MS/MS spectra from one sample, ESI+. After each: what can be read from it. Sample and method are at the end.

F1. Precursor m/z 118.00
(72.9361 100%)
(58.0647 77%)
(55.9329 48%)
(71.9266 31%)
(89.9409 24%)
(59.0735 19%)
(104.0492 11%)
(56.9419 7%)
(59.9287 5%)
Likely inorganic or metal-containing ion. tR 6.0 min.

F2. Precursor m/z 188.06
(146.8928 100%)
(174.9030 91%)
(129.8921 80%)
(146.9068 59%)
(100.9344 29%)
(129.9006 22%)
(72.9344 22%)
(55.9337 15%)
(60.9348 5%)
Likely inorganic or metal-containing ion. tR 6.0 min.

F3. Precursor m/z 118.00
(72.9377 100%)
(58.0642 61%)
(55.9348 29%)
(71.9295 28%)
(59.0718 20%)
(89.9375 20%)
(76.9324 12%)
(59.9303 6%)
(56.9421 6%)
Likely inorganic or metal-containing ion. tR 6.0 min.

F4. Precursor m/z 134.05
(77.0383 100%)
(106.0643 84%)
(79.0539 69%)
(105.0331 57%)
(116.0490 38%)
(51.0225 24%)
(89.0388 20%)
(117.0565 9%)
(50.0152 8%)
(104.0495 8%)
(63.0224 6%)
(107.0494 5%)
Likely inorganic or metal-containing ion. A better scan would help confirm this. tR 6.0 min.

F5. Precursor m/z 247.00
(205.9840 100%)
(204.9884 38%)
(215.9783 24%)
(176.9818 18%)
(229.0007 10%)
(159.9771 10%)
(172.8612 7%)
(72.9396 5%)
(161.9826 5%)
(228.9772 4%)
Likely inorganic or metal-containing ion. A better scan would help confirm this. tR 6.0 min.

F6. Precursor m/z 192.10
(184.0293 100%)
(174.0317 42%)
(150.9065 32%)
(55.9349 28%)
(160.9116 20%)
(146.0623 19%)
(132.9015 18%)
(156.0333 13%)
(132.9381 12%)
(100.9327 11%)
Likely inorganic or metal-containing ion. A better scan would help confirm this. tR 6.0 min.

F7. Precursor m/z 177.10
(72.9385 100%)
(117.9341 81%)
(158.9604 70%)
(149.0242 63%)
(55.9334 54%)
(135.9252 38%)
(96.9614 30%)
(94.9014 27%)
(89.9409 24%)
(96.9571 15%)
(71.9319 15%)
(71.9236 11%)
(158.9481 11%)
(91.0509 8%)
Likely inorganic or metal-containing ion. tR 6.0 min.

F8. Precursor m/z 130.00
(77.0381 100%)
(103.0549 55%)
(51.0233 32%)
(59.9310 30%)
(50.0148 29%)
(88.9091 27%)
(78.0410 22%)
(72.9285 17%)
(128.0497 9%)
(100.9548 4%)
Likely inorganic or metal-containing ion. A better scan would help confirm this. tR 6.0 min.

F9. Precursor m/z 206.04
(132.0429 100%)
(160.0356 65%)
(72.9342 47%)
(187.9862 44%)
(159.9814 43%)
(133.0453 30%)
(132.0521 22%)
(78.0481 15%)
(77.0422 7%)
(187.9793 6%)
Likely siloxane background ion. A better scan would help confirm this. tR 6.0 min.

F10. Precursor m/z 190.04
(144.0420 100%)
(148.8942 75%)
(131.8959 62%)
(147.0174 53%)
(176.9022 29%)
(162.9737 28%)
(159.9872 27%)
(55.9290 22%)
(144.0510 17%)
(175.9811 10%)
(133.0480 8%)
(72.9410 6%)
Likely inorganic or metal-containing ion. A better scan would help confirm this. tR 6.0 min.

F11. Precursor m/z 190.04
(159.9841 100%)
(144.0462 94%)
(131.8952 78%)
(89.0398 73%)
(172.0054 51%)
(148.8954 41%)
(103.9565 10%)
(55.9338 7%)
Likely inorganic or metal-containing ion. A better scan would help confirm this. tR 6.0 min.

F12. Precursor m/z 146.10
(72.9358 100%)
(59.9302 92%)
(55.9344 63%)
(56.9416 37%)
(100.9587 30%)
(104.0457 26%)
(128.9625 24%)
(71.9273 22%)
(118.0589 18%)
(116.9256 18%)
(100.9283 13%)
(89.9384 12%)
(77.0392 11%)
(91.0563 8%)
Likely inorganic or metal-containing ion. tR 6.0 min.

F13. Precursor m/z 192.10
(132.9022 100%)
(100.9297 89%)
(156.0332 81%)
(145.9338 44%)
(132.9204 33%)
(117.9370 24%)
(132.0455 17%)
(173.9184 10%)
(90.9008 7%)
Likely inorganic or metal-containing ion. A better scan would help confirm this. tR 6.0 min.

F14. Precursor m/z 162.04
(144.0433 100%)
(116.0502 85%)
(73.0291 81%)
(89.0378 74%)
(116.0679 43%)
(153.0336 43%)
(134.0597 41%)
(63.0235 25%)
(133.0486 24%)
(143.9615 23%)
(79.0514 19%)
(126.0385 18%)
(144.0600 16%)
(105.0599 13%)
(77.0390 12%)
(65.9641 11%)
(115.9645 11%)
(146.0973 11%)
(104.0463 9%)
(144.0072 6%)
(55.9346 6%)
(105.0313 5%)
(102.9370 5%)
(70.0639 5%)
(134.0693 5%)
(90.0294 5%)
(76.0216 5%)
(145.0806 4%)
No annotation. The spectrum may be mixed. tR 6.0 min.

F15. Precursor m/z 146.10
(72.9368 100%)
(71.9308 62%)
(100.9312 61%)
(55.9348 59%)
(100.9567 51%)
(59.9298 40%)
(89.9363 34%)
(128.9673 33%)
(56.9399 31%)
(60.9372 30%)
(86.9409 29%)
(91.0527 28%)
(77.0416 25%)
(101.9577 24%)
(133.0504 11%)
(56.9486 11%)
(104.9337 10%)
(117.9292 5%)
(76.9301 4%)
Likely inorganic or metal-containing ion. tR 6.0 min.

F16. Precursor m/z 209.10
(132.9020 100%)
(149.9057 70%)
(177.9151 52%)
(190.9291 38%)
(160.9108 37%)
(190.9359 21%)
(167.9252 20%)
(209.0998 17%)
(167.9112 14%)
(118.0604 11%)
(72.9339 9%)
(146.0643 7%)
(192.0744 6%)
Likely inorganic or metal-containing ion. tR 6.0 min.

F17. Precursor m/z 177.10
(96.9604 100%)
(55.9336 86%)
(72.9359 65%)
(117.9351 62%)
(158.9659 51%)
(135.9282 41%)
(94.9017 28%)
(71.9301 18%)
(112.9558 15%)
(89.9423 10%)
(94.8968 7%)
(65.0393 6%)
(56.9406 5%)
Likely inorganic or metal-containing ion. tR 6.0 min.

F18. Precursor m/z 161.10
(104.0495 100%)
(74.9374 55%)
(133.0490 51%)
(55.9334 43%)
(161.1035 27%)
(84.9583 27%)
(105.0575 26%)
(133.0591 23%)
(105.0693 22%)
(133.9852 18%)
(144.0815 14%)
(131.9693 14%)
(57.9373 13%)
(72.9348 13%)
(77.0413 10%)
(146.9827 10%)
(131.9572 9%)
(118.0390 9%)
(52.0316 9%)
Likely inorganic or metal-containing ion. A better scan would help confirm this. The spectrum may be mixed. tR 6.0 min.

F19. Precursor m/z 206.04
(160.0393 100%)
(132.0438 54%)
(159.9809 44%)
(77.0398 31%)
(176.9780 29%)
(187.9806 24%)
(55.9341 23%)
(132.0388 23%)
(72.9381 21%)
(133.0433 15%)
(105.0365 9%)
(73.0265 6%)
Likely siloxane background ion. A better scan would help confirm this. tR 6.0 min.

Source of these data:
MS platform: ABI Sciex 5600 TripleTOF
Run type: standard
This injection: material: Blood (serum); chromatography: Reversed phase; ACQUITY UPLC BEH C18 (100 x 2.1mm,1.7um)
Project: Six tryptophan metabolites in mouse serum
